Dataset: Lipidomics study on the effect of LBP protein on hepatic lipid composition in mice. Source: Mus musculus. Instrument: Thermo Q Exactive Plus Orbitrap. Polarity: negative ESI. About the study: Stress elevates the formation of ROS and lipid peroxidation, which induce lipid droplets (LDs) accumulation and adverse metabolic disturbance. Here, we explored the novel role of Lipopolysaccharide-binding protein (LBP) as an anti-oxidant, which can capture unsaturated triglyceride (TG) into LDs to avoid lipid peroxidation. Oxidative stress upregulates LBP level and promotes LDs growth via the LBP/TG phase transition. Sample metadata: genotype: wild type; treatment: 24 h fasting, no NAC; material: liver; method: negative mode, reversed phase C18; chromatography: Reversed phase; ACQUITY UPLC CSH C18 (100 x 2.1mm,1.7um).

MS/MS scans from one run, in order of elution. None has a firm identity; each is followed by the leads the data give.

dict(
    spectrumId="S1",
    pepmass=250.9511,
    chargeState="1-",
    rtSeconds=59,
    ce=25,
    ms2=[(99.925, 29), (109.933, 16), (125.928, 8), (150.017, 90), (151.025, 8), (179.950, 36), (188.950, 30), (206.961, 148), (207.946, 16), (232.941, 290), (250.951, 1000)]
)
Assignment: Likely inorganic or metal-containing ion. Confidence 0.80.

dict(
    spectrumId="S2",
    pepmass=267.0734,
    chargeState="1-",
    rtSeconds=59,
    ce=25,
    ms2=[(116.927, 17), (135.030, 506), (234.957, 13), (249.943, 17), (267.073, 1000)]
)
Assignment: C10H11N4O5-; most likely C10H12N4O5 as [M-H]-. No structure assigned. This scan alone may not settle the call. Confidence 0.87.
Candidates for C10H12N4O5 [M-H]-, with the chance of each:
  Inosine, O=c1nc[nH]c2c1ncn2C1OC(CO)C(O)C1O (0.14)
  Allopurinol riboside, OCC1OC(n2ncc3c(O)ncnc32)C(O)C1O (0.14)
  2-(6-hydroxypurin-9-yl)oxane-3,4,5-triol, Oc1ncnc2c1ncn2C1OCC(O)C(O)C1O (0.03)
  something else (0.69)

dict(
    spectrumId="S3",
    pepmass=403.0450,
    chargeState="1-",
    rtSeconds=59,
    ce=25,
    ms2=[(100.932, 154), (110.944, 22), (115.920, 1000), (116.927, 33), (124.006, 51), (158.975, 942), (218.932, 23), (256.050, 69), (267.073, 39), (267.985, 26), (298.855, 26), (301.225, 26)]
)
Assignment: Likely inorganic or metal-containing ion. Confidence 0.80.
